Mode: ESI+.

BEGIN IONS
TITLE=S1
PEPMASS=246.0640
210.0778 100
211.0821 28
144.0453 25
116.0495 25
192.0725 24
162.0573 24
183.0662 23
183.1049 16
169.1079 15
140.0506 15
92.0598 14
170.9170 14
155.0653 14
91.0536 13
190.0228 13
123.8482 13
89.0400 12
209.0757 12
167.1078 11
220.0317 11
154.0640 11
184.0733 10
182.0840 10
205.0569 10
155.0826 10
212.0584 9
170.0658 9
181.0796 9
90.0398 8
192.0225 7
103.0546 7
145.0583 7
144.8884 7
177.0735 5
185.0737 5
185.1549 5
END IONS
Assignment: The ion is C13H9N3NaO+. This ion alone may not settle the call. Much of the strong signal is not assigned to this ion. It comes off at 261 s.

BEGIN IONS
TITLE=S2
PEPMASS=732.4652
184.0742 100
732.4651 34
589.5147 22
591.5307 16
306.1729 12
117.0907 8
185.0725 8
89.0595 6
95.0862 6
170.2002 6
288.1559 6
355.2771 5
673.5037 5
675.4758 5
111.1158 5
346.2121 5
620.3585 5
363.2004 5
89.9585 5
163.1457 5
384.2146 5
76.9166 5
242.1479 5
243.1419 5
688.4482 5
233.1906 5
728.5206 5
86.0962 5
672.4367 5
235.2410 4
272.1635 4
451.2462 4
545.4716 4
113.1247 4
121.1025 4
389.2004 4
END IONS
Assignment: Small ions: 111.1158 C8H15+, 95.0862 C7H11+, 89.0595 C4H9O2+. It comes off at 574 s.

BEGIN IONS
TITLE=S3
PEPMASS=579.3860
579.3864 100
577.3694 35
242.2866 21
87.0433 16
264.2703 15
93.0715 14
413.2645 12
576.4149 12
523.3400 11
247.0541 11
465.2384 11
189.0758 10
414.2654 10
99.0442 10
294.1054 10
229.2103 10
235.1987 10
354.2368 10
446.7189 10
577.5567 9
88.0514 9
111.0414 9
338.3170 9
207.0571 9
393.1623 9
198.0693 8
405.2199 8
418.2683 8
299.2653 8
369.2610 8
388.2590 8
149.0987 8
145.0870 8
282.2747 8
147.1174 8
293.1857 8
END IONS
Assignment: Small ions: 147.1174 C11H15+, 87.0433 C4H7O2+. It comes off at 595 s.

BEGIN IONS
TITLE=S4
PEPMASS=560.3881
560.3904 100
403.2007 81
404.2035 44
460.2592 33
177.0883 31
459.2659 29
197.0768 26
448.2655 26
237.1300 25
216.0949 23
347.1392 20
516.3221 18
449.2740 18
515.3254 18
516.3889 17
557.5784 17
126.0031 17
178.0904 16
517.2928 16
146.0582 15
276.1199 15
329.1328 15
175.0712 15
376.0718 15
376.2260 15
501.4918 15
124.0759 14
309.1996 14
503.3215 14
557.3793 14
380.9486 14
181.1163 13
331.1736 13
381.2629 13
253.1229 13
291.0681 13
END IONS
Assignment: Ion formula probably C31H55NNaO6+. This scan alone may not settle the call. It comes off at 574 s.

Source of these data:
Study organism: Homo sapiens
MS platform: maXis
Study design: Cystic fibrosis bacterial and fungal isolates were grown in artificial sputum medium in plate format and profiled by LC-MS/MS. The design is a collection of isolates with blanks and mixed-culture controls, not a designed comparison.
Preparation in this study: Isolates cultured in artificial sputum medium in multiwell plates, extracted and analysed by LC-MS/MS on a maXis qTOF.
Medium: artificial sputum medium
Material: culture
Title: CF Strains ASM Media
Repository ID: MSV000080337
